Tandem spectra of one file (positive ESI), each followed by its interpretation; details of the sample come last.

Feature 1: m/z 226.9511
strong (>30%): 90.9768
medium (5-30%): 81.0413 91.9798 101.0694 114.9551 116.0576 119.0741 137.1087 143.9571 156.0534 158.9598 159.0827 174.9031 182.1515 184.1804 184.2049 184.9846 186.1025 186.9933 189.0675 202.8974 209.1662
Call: Reads as salt cluster ion (C3H3O6Na4+). This scan alone may not settle the call. Retention time: 595 s.

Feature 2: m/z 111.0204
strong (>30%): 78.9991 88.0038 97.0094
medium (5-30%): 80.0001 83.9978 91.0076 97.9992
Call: Ion formula C2H8O3P+; adduct and structure open. This scan alone may not settle the call. Retention time: 561 s.

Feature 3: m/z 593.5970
strong (>30%): 310.3118 [C20H40NO+] 593.5947 [precursor]
medium (5-30%): 309.3316 311.3156 327.3375 [C20H43N2O+] 328.3377
weak (<5%): 81.0689 101.0684 104.9183 154.9949 177.0903 179.0824 231.0895 238.9928 310.1586 312.1636 345.1615 409.2745 454.9694 492.1594 573.2958
Call: Likely CCCCCCCCCCCCCCCCCC(=O)NCCNC(=O)CCCCCCCCCCCCCCCCC or a close isomer (C38H76N2O2, [M+H]+). Retention time: 590 s.
Ranked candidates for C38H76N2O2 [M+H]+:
73% CCCCCCCCCCCCCCCCCC(=O)NCCNC(=O)CCCCCCCCCCCCCCCCC
27% not listed

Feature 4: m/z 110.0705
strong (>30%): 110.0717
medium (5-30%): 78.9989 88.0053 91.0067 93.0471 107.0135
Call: Ion formula C5H8N3+; adduct and structure open. This scan alone may not settle the call. Retention time: 586 s.

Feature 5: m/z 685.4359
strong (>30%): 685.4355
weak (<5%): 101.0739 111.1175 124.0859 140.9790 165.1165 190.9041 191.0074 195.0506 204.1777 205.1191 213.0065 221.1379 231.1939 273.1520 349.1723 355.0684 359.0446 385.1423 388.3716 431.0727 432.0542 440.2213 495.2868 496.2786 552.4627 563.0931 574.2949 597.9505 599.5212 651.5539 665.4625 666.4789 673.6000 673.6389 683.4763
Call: Tentative composition C42H63NaO4P+. This scan alone may not settle the call. Retention time: 575 s.

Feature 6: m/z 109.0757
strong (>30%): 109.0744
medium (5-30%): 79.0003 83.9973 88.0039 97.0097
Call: Tentative composition C6H9N2+. This scan alone may not settle the call. Retention time: 586 s.

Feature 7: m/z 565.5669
strong (>30%): 282.2805 [C18H36NO+] 299.3049 [C18H39N2O+] 310.3112 [C20H40NO+] 327.3364 [C20H43N2O+] 565.5669 [precursor]
medium (5-30%): 281.2937 [C18H37N2+] 283.2839 300.3114 309.3269 [C20H41N2+] 311.3127 328.3408
weak (<5%): 284.2851 329.3478 547.5460 547.5762
Call: Likely N-[2-(hexadecanoylamino)ethyl]octadecanamide, CCCCCCCCCCCCCCCCCC(=O)NCCNC(=O)CCCCCCCCCCCCCCC or a close isomer (C36H72N2O2, [M+H]+). Retention time: 572 s.
Ranked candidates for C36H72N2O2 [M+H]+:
73% N-[2-(hexadecanoylamino)ethyl]octadecanamide, CCCCCCCCCCCCCCCCCC(=O)NCCNC(=O)CCCCCCCCCCCCCCC
27% not listed

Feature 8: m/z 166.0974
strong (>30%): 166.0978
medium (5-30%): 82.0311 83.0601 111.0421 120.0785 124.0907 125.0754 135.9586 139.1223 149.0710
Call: Tentative composition C8H12N3O+. This scan alone may not settle the call. Retention time: 576 s.

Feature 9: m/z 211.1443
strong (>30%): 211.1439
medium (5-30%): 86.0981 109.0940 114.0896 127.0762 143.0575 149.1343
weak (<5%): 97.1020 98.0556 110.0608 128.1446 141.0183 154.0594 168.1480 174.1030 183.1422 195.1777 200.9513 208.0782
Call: Tentative composition C11H19N2O2+. Retention time: 579 s.

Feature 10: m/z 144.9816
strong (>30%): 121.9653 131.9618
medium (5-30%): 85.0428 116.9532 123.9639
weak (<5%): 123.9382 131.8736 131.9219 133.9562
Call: Likely inorganic or metal-containing ion. Retention time: 574 s.

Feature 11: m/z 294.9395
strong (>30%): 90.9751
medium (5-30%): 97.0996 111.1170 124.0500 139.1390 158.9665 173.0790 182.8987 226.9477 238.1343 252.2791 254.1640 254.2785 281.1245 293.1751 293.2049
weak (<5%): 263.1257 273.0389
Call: Not annotated. Retention time: 597 s.

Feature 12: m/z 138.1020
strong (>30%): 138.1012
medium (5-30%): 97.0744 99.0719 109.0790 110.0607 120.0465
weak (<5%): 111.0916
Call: Tentative composition C7H12N3+. Retention time: 593 s.

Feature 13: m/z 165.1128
strong (>30%): 124.0863 [C6H10N3+ (loss of C2H3N)] 165.1129 [precursor]
medium (5-30%): 83.0601 [C4H7N2+ (loss of C4H6N2)] 94.0623 107.0670 108.0754 109.0521 113.0660 119.0596 [C7H7N2+ (loss of CH6N2)] 120.0791 121.0694 125.0817 [C5H9N4+ (loss of C3H4)] 135.0730 137.0886 139.1230 147.0945 148.0860 [C8H10N3+ (loss of NH3)] 149.0937 [C8H11N3+•] 162.0952
weak (<5%): 80.9488 84.0803 [C5H10N+ (loss of C3H3N3)] 107.0496 123.0535 126.0659 134.1075
Call: Tentative composition C8H13N4+. Retention time: 596 s.

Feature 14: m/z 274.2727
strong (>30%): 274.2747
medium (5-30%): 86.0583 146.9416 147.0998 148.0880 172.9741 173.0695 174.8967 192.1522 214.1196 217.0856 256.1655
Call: Tentative composition C16H36NO2+. This scan alone may not settle the call. Retention time: 593 s.

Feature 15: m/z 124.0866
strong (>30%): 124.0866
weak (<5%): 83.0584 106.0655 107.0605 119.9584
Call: Ion formula C6H10N3+; adduct and structure open. This scan alone may not settle the call. Retention time: 585 s.

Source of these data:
Organism listed for the study: Homo sapiens
Mass spectrometer: maXis
Sample metadata: method: C18 reverse phase, positive ESI, maXis Impact HD; medium: reinforced clostridial medium; material: culture supernatant; setting: aerobic; extract: SPE, 100% methanol elution
Data set: HMP cultures full set
MassIVE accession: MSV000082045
